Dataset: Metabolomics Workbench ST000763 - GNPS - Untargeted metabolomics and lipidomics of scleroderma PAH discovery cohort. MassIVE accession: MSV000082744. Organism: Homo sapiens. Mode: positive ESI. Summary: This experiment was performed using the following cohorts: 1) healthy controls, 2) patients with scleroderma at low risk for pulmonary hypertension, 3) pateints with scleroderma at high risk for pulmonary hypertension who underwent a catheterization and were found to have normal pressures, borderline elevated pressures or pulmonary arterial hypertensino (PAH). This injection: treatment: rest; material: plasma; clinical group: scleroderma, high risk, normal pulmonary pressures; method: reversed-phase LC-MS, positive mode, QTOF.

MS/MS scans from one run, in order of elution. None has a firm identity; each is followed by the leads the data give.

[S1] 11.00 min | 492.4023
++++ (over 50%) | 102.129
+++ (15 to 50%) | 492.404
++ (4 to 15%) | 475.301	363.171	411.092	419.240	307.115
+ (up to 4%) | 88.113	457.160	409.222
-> By mass alone: 102.129 C6H16N+. Tentative formulas, best first: C30H54NO4+, score 0.12. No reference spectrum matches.

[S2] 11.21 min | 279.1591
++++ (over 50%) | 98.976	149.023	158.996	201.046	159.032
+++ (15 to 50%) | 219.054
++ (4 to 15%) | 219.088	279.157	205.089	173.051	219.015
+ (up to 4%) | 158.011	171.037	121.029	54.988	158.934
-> Probably not a sample metabolite as such: calcium adduct ion, CaC10H27N2O4+.

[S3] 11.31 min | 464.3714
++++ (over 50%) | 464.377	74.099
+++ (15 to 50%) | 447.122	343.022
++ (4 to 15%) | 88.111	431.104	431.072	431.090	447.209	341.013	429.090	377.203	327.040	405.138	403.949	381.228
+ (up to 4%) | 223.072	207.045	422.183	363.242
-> Tentative composition C28H50NO4+. A better scan would help confirm this.

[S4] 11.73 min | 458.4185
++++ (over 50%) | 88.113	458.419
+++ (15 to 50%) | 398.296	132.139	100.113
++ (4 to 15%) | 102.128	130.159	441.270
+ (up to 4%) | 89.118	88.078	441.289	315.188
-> Tentative formulas, best first: C27H56NO4+, score 0.50. Assuming C27H56NO4+: fragment formulas: 132.139 C7H18NO+, 130.159 C8H20N+, 102.128 C6H16N+, 100.113 C6H14N+, 88.113 C5H14N+. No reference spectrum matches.

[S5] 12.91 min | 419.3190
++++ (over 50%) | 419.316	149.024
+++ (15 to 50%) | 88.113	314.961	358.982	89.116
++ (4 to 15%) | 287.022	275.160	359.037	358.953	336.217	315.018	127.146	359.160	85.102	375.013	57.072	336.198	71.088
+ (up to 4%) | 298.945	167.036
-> By mass alone: 88.113 C5H14N+, 85.102 C6H13+. No formula scored well. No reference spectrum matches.

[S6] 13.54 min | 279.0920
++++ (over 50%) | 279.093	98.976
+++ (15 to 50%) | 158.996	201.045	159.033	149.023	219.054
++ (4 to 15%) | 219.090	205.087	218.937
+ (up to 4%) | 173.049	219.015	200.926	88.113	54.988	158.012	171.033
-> Reads as metal adduct ion.

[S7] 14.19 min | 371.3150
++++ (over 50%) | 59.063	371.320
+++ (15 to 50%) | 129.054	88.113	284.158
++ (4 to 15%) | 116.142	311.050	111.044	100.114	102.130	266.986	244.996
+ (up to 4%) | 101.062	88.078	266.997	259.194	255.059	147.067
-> The ion is C22H43O4+. A better scan would help confirm this.

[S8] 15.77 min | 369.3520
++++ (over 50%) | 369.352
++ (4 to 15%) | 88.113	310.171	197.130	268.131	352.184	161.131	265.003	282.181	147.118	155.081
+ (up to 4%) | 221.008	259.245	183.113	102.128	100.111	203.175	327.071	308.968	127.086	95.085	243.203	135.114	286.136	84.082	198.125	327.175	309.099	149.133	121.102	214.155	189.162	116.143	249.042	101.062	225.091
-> By mass alone: 149.133 C11H17+, 147.118 C11H15+, 121.102 C9H13+, 116.143 C7H18N+, 102.128 C6H16N+, 88.113 C5H14N+, 84.082 C5H10N+. Often a marker: 84.082 (lysine or pipecolate immonium); isomers are possible. No formula scored well. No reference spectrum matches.

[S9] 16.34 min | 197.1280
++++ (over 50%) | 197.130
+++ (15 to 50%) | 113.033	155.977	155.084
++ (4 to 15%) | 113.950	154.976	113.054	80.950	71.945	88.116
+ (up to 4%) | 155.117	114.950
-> Tentative composition C10H17N2O2+. The call may need more than this one scan.

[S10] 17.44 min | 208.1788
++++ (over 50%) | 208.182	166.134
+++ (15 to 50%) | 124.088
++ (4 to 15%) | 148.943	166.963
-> C12H22N3+; most likely C12H21N3 as [M+H]+. No structure assigned.
Peak formulas, by exact mass: 124.088 C6H10N3+; 166.134 C9H16N3+; 208.182 C12H22N3+ (precursor)

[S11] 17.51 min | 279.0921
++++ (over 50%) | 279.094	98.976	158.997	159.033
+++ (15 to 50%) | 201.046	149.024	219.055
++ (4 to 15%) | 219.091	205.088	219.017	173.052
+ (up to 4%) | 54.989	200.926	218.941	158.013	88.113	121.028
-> Reads as metal adduct ion.

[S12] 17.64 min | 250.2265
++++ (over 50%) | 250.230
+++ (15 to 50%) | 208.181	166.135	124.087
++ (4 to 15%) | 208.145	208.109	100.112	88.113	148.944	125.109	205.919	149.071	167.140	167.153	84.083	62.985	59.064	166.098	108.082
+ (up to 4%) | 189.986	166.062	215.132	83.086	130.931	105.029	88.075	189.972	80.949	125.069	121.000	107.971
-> Tentative composition C15H28N3+. A better scan would help confirm this.
Peak formulas, by exact mass: 83.086 C6H11+; 88.113 C5H14N+; 100.112 C6H14N+; 108.082 C7H10N+; 124.087 C6H10N3+; 166.135 C9H16N3+; 208.181 C12H22N3+; 250.230 C15H28N3+ (precursor)

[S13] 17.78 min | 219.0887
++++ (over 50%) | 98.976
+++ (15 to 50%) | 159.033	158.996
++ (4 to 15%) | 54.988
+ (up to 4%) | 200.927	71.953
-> Reads as metal adduct ion.

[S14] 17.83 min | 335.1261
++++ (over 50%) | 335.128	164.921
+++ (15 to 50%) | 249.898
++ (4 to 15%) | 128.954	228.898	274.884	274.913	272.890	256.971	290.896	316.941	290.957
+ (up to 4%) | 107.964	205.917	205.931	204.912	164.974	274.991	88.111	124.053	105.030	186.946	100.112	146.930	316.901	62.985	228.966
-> Tentative composition C19H20NaO4+. This ion alone may not settle the call.

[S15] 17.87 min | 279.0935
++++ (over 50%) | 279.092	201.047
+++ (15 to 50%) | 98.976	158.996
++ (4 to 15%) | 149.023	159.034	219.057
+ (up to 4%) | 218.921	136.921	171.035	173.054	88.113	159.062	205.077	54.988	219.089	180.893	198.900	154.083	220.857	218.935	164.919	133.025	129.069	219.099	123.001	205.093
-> Likely Triphenylphosphine oxide, O=P(c1ccccc1)(c1ccccc1)c1ccccc1 or a close isomer (C18H15OP, [M+H]+).

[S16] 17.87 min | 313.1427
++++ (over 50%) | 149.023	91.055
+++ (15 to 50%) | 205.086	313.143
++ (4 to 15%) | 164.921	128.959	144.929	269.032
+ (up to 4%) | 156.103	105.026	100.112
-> Likely Benzyl butyl phthalate, CCCCOC(=O)c1ccccc1C(=O)OCc1ccccc1 or a close isomer (C19H20O4, [M+H]+). Likely class: Benzene and substituted derivatives.
Peak formulas, by exact mass: 91.055 C7H7+; 149.023 C8H5O3+; 205.086 C12H13O3+; 313.143 C19H21O4+ (precursor)
Candidates for C19H20O4 [M+H]+, with the chance of each: Benzyl butyl phthalate, CCCCOC(=O)c1ccccc1C(=O)OCc1ccccc1, p=44%; something else, p=56%
